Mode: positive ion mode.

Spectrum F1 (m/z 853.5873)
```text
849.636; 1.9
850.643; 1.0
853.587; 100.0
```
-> Best ion formula, uncertain: C42H86NaO15+. This ion alone may not settle the call. RT 418 s.

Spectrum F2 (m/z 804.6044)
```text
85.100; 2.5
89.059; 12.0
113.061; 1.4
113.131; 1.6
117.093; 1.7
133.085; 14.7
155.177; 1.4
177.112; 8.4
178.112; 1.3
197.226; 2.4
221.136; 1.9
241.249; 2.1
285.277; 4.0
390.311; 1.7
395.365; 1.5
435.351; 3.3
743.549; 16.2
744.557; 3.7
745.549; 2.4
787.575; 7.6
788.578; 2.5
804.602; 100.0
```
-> Ion C40H86NO14+, likely [M+NH4]+ of C40H82O14; structure open. RT 420 s.
Candidates for C40H82O14 [M+NH4]+, with the chance of each: CCCCCCCCCCCCCCOCCOCCOCCOCCOCCOCCOCCOCCOCCOCCOCCOCCOCCO, p=0.40; other, p=0.60
Peaks: 89.059 C4H9O2+; 133.085 C6H13O3+; 177.112 C8H17O4+; 197.226 C14H29+; 390.311 C25H42O3+•; 395.365 C29H47+; 743.549 C38H79O13+ (loss of C2H7NO); 787.575 C40H83O14+ (loss of NH3); 804.602 C40H86NO14+ precursor

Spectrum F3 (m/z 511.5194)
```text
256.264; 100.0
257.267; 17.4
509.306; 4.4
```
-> The ion at 256.264 would be the monomer if this is a proton-bound dimer. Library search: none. Tentative formulas, best first: C32H67N2O2+ 0.65. Top candidate: [M+H]+ of C32H66N2O2. RT 415 s.

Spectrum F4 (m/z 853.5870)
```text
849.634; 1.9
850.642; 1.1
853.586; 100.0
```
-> Best ion formula, uncertain: C42H86NaO15+. This ion alone may not settle the call. RT 419 s.

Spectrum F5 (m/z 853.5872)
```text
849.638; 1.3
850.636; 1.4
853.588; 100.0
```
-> Best ion formula, uncertain: C42H86NaO15+. This ion alone may not settle the call. RT 417 s.

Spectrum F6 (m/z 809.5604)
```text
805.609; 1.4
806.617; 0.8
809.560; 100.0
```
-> Best ion formula, uncertain: C40H82NaO14+. This ion alone may not settle the call. RT 418 s.

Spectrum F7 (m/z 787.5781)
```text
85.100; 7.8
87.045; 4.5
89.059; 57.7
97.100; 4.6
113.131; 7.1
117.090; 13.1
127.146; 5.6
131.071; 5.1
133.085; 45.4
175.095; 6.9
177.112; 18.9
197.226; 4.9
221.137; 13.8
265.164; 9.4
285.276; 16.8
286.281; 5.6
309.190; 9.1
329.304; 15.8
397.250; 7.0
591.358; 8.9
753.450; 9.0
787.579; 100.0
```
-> Ion C40H83O14+, likely [M+H]+ of C40H82O14; structure open. RT 420 s.
Candidates for C40H82O14 [M+H]+, with the chance of each: CCCCCCCCCCCCCCOCCOCCOCCOCCOCCOCCOCCOCCOCCOCCOCCOCCOCCO, p=0.35; other, p=0.65
Peaks: 89.059 C4H9O2+; 97.100 C7H13+; 131.071 C6H11O3+; 133.085 C6H13O3+; 177.112 C8H17O4+; 197.226 C14H29+; 265.164 C12H25O6+; 309.190 C14H29O7+; 329.304 C20H41O3+; 591.358 C26H55O14+; 787.579 C40H83O14+ precursor

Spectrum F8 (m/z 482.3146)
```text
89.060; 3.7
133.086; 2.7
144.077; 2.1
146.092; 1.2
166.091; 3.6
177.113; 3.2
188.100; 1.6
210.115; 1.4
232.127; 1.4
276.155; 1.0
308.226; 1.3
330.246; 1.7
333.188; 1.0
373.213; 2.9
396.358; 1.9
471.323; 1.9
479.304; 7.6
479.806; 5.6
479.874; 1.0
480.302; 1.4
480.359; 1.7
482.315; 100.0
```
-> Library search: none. Formula: undetermined. By mass alone: 133.086 C6H13O3+, 89.060 C4H9O2+. Commonly read as 133.086 (polyethylene glycol unit), 89.060 (polyethylene glycol unit), though other structures fit. RT 417 s.

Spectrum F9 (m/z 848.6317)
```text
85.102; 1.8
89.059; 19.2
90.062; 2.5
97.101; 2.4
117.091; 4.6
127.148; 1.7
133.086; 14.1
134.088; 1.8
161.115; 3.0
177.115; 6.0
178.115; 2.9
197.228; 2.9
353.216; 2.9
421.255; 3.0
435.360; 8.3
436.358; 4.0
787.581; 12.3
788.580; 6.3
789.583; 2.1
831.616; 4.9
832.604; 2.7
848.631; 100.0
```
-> Best ion formula, uncertain: C42H90NO15+. A better scan would help confirm this. RT 419 s.
Peaks: 89.059 C4H9O2+; 97.101 C7H13+; 117.091 C6H13O2+; 127.148 C9H19+; 133.086 C6H13O3+; 177.115 C11H15NO+•; 353.216 C16H33O8+; 435.360 C31H47O+; 436.358 C30H46NO+; 848.631 C42H90NO15+ precursor

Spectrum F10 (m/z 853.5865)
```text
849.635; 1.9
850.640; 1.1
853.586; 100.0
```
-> Best ion formula, uncertain: C42H86NaO15+. This ion alone may not settle the call. RT 420 s.

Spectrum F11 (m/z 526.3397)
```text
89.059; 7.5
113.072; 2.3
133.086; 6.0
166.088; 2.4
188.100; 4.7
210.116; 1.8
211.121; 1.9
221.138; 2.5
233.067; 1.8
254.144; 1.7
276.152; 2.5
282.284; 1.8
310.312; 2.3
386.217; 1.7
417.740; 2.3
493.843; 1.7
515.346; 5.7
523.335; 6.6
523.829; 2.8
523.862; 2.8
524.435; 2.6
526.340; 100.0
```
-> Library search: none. Formula: undetermined. By mass alone: 133.086 C6H13O3+. Commonly read as 133.086 (polyethylene glycol unit), though other structures fit. RT 416 s.

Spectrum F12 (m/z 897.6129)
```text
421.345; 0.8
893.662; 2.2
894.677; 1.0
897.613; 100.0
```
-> Best ion formula, uncertain: C44H90NaO16+. This ion alone may not settle the call. RT 416 s.

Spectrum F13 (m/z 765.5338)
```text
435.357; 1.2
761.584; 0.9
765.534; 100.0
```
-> Best ion formula, uncertain: C38H78NaO13+. This ion alone may not settle the call. RT 420 s.

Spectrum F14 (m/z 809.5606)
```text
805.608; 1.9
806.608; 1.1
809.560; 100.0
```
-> Best ion formula, uncertain: C40H82NaO14+. This ion alone may not settle the call. RT 420 s.

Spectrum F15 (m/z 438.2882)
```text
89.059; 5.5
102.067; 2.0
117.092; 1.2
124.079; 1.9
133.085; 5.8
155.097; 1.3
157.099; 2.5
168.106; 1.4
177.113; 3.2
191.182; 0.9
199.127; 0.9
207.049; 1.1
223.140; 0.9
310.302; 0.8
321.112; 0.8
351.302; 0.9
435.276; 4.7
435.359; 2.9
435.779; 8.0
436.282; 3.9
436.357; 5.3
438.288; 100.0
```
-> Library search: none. Formula: undetermined. By mass alone: 89.059 C4H9O2+. Commonly read as 89.059 (polyethylene glycol unit), though other structures fit. RT 419 s.
